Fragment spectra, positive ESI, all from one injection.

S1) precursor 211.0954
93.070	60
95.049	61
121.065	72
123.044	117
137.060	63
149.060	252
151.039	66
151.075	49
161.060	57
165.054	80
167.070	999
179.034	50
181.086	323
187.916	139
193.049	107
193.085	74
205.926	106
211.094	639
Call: Mass differences fit CH2O to 181.086. Fragments with one fitting formula: 123.044 C7H7O2+, 121.065 C8H9O+, 95.049 C6H7O+, 93.070 C7H9+. RT 0.6 min.

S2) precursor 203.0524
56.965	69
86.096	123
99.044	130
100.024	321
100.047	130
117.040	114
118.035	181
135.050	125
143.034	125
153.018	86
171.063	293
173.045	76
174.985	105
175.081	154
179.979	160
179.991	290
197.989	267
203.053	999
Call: Unknown. RT 0.5 min.

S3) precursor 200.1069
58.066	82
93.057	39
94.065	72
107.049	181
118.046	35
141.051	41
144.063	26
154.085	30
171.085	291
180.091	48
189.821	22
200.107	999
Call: Ion C13H14NO+, likely [M+H]+ of C13H13NO; structure open. RT 0.8 min.

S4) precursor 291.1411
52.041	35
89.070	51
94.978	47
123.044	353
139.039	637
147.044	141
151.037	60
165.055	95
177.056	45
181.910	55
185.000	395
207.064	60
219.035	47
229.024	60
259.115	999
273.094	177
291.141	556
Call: Mass differences fit CH4O to 259.115. Fragments with one fitting formula: 123.044 C7H7O2+. RT 0.8 min.

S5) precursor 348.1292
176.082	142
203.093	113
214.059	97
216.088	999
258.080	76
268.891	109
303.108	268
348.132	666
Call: [M+H]+ of C15H17N5O5; probably Kinetin Riboside, OCC1OC(n2cnc3c(NCc4ccco4)ncnc32)C(O)C1O or a near isomer. RT 0.5 min.
Peak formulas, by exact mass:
  176.082: C9H10N3O+
  203.093: C10H11N4O+
  216.088: C10H10N5O+
  303.108: C14H15N4O4+ (loss of CH3NO)
  348.132: C15H18N5O5+ (precursor)
Possible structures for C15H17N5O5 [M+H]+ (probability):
  0.45 Kinetin Riboside, OCC1OC(n2cnc3c(NCc4ccco4)ncnc32)C(O)C1O
  0.06 CC#Cc1nc(N)c2c(C(N)=O)cn(C3OC(CO)C(O)C3O)c2n1
  0.49 other

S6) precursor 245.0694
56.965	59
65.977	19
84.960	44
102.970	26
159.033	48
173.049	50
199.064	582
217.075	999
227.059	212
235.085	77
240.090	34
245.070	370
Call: Reads as metal adduct ion. RT 0.7 min.

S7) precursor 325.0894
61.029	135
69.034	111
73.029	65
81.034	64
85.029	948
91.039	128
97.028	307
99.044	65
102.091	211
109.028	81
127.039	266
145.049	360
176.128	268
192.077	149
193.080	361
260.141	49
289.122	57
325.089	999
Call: Fragments with one fitting formula: 127.039 C6H7O3+, 109.028 C6H5O2+, 102.091 C5H12NO+, 99.044 C5H7O2+, 97.028 C5H5O2+, 91.039 C3H7O3+, 85.029 C4H5O2+, 81.034 C5H5O+, 73.029 C3H5O2+, 69.034 C4H5O+, 61.029 C2H5O2+. RT 0.5 min.

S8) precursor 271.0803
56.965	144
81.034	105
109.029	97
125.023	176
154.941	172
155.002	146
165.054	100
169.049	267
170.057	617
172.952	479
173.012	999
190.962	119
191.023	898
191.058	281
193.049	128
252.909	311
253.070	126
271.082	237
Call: Mass differences fit H2O to 253.070, C6H10O4 to 125.023. Fragments with one fitting formula: 125.023 C6H5O3+, 109.029 C6H5O2+, 81.034 C5H5O+. RT 0.5 min.

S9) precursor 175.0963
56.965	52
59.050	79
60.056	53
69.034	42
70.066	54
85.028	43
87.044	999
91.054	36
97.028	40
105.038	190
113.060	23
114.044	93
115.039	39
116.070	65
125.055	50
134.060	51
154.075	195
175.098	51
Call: Ion C8H15O4+, likely [M+H]+ of C8H14O4; structure open. RT 0.6 min.
Peak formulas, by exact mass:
  59.050: C3H7O+
  69.034: C4H5O+
  85.028: C4H5O2+ (loss of C4H10O2)
  87.044: C4H7O2+ (loss of C4H8O2)
  97.028: C5H5O2+ (loss of C3H10O2)
  175.098: C8H15O4+ (precursor)

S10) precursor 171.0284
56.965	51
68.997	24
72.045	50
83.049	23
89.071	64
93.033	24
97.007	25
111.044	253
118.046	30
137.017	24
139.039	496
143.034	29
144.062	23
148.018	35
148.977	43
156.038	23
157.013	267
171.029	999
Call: Ion formula probably C7H7O5+. The call may need more than this one scan. RT 0.8 min.

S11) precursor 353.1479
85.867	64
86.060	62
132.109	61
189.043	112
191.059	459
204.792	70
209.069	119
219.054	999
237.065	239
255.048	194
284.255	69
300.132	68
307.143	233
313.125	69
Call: Mass differences fit CH2O2 to 307.143. Fragments with one fitting formula: 86.060 C4H8NO+. RT 0.6 min.

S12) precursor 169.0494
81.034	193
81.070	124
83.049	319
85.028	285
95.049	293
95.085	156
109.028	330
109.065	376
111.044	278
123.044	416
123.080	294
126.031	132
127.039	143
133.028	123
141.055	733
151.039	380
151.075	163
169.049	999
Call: Mass differences fit H2O to 151.039, CO to 141.055, CH2O2 to 123.044, C2H4O2 to 109.028. Fragments with one fitting formula: 141.055 C7H9O3+, 127.039 C6H7O3+, 123.044 C7H7O2+, 111.044 C6H7O2+, 109.065 C7H9O+, 109.028 C6H5O2+, 95.049 C6H7O+, 85.028 C4H5O2+, 83.049 C5H7O+, 81.070 C6H9+, 81.034 C5H5O+. RT 0.5 min.

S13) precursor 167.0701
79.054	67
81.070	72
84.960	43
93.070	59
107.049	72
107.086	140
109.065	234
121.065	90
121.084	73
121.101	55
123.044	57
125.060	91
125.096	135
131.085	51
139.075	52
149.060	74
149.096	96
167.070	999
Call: Ion C9H11O3+, likely [M+H]+ of C9H10O3; structure open. RT 0.6 min.
Peak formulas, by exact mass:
  79.054: C6H7+ (loss of C3H4O3)
  81.070: C6H9+ (loss of C3H2O3)
  93.070: C7H9+ (loss of C2H2O3)
  107.049: C7H7O+ (loss of C2H4O2)
  109.065: C7H9O+ (loss of C2H2O2)
  121.065: C8H9O+ (loss of CH2O2)
  123.044: C7H7O2+ (loss of C2H4O)
  125.060: C7H9O2+ (loss of C2H2O)
  139.075: C8H11O2+ (loss of CO)
  149.060: C9H9O2+ (loss of H2O)
  167.070: C9H11O3+ (precursor)

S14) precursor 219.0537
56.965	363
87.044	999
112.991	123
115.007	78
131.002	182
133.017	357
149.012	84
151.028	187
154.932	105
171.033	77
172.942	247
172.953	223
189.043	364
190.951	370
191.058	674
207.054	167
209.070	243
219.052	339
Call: Reads as calcium adduct ion (CaC7H15O5+). RT 0.7 min.

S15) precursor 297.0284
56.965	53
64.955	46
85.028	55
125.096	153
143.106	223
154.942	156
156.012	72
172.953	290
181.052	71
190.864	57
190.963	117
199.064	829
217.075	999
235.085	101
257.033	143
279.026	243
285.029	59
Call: Fragments with one fitting formula: 85.028 C4H5O2+. RT 0.7 min.

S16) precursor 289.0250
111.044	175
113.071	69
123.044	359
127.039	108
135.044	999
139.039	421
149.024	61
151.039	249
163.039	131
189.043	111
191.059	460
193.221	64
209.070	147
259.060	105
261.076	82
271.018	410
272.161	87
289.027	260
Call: Fragments with one fitting formula: 123.044 C7H7O2+. RT 0.6 min.

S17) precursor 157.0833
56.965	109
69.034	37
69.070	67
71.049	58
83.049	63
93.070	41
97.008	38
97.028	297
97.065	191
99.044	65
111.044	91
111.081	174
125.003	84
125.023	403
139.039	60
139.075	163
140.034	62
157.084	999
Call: Ion formula probably C6H14NaO3+. The call may need more than this one scan. RT 0.5 min.

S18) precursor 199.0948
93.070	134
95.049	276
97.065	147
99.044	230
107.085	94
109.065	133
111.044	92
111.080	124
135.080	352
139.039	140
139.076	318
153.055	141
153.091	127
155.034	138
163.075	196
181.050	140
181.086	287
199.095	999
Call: Fragments with one fitting formula: 155.034 C7H7O4+, 153.055 C8H9O3+, 139.076 C8H11O2+, 139.039 C7H7O3+, 135.080 C9H11O+, 111.080 C7H11O+, 111.044 C6H7O2+, 109.065 C7H9O+, 107.085 C8H11+, 99.044 C5H7O2+, 97.065 C6H9O+, 95.049 C6H7O+, 93.070 C7H9+. RT 0.6 min.

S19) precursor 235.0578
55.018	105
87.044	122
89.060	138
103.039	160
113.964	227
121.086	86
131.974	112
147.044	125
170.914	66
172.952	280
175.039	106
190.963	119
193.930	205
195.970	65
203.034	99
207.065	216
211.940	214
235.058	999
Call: Fragments with one fitting formula: 121.086 C5H13O3+, 103.039 C4H7O3+, 89.060 C4H9O2+, 87.044 C4H7O2+, 55.018 C3H3O+. RT 0.6 min.

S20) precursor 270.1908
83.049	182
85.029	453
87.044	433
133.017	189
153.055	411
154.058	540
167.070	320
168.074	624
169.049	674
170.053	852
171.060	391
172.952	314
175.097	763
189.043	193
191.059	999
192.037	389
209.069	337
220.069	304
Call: Not annotated. RT 0.6 min.

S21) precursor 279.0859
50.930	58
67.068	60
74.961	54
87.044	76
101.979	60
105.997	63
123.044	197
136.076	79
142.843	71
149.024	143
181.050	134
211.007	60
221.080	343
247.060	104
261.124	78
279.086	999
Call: Ion formula probably C14H15O6+. This ion alone may not settle the call. RT 0.6 min.
Peak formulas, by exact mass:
  87.044: C4H7O2+
  123.044: C7H7O2+
  149.024: C8H5O3+
  181.050: C9H9O4+ (loss of C5H6O2)
  221.080: C12H13O4+ (loss of C2H2O2)
  247.060: C13H11O5+ (loss of CH4O)
  279.086: C14H15O6+ (precursor)

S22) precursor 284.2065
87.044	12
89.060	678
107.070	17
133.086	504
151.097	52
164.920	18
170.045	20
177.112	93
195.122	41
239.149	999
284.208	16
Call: [M+NH4]+ of C12H26O6; best candidate, uncertain: 3,6,9,12,15-Pentaoxaheptadecan-1-ol, CCOCCOCCOCCOCCOCCO. Likely class: Organooxygen compounds. RT 0.6 min.
Peak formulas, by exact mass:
  89.060: C4H9O2+
  133.086: C6H13O3+
  151.097: C6H15O4+
  195.122: C8H19O5+ (loss of C4H11NO)
  239.149: C10H23O6+ (loss of C2H7N)
  284.208: C12H30NO6+ (precursor)
Possible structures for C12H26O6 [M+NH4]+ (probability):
  0.55 3,6,9,12,15-Pentaoxaheptadecan-1-ol, CCOCCOCCOCCOCCOCCO
  0.45 other

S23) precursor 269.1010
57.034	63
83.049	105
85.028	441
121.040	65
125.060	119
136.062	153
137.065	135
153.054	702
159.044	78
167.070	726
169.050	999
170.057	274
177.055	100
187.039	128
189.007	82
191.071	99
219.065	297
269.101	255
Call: Candidate ion formulas, none certain: C13H17O6+ (score 0.40, explains 85%). Fragments with one fitting formula: 169.050 C8H9O4+, 153.054 C8H9O3+, 136.062 C5H6N5+, 125.060 C7H9O2+, 85.028 C4H5O2+, 83.049 C5H7O+, 57.034 C3H5O+. RT 0.5 min.

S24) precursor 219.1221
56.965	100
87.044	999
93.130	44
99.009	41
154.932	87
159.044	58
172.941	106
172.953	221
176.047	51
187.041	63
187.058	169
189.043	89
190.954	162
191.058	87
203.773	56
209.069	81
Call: Ion formula probably C10H19O5+. RT 0.7 min.
Peak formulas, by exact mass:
  87.044: C4H7O2+

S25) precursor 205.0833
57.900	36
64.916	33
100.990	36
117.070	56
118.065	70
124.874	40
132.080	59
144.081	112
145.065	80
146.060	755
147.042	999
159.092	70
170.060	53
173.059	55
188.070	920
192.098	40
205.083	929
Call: Ion formula probably C10H14NaO3+. A better scan would help confirm this. RT 0.9 min.

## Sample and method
Organism or sample type: Homo sapiens
Acquired on: Q Exactive
Study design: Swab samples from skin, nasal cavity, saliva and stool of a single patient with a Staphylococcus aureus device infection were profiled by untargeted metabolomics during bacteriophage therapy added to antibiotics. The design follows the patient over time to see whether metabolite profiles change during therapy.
Time: day 24
Method: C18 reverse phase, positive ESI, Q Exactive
Extract: ethanol-water (1:1)
Treatment: bacteriophage therapy with antibiotics
Material: nasal cavity swab
Clinical group: Staphylococcus aureus device infection
Title: Bacteriophage
Tags: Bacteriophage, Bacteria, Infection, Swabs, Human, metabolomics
